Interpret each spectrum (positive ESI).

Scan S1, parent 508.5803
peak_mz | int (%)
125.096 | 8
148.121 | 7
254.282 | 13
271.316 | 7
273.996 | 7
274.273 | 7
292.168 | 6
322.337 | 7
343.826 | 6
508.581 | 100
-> Best ion formula, uncertain: C35H74N+. This scan alone may not settle the call. Observed at 626 s.

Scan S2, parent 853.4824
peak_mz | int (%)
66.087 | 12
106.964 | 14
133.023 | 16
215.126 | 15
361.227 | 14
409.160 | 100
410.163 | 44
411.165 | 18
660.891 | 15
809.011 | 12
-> Formula: undetermined. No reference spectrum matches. Observed at 343 s.

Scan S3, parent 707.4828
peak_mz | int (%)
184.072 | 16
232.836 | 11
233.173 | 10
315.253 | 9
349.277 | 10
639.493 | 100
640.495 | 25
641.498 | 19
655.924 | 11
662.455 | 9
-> Candidate ion formulas, none certain: C37H72O10P+, score 0.09. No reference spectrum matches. Observed at 756 s.

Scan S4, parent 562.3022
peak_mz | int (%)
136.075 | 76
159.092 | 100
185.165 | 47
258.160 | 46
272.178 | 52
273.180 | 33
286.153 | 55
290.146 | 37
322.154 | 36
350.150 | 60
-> Best ion formula, uncertain: C31H40N5O5+. Observed at 352 s.
Peaks:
- 136.075: C8H10NO+
- 159.092: C10H11N2+
- 185.165: C10H21N2O+
- 258.160: C15H20N3O+
- 273.180: C13H25N2O4+
- 290.146: C10H20N5O5+
- 350.150: C20H20N3O3+

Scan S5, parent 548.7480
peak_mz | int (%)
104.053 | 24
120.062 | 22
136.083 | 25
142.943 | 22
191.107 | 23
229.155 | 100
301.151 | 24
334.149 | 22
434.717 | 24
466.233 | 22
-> Formula: undetermined. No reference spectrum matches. Observed at 189 s.

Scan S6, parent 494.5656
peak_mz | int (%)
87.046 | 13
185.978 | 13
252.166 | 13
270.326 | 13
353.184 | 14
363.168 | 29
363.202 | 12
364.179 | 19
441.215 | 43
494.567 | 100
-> Best ion formula, uncertain: C34H72N+. This scan alone may not settle the call. Some main peaks are unassigned, so the spectrum may be mixed. Observed at 494 s.

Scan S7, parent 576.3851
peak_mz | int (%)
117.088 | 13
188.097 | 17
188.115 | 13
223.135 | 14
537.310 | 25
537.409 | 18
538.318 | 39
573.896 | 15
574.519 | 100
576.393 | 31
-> Formula: undetermined. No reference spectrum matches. Observed at 578 s.

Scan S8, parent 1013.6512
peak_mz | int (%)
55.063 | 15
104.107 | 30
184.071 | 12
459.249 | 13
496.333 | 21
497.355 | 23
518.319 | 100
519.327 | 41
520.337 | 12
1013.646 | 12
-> Likely the lipid LPC 16:0 (C24H50NO7P, [2M+Na]+). Another ion of the same compound would help confirm this. Observed at 406 s.
Peaks:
- 104.107: C5H14NO+
- 1013.646: C48H100N2NaO14P2+ (precursor)

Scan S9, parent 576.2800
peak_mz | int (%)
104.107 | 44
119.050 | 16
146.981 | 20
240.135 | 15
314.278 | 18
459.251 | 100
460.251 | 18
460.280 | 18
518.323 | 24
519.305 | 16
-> Small ions: 104.107 C5H14NO+. Possible markers: 104.107 (choline). Formula: undetermined. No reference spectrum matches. Observed at 404 s.

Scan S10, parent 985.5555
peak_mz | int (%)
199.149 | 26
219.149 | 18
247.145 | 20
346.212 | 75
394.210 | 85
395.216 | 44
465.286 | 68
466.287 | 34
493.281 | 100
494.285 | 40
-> Best ion formula, uncertain: C56H73N8O8+. Observed at 381 s.
Peaks:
- 199.149: C15H19+
- 219.149: C13H19N2O+
- 247.145: C14H19N2O2+
- 346.212: C19H28N3O3+

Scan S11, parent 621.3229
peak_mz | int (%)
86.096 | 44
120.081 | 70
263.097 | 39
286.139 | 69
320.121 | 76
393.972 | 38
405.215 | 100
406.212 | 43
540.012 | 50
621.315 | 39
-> Small ions: 120.081 C8H10N+, 86.096 C5H12N+. Possible markers: 120.081 (phenylalanine immonium), 86.096 (leucine or isoleucine immonium). Formula: undetermined. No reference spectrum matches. Observed at 231 s.

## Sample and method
Organism listed for the study: Homo sapiens
Acquired on: maXis
Preparation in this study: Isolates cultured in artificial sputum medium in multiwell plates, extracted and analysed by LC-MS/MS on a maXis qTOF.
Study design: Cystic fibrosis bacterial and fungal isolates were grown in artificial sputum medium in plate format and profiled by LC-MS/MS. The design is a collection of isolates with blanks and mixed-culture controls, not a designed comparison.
Medium: artificial sputum medium
Material: culture
Title: CF Strains ASM Media
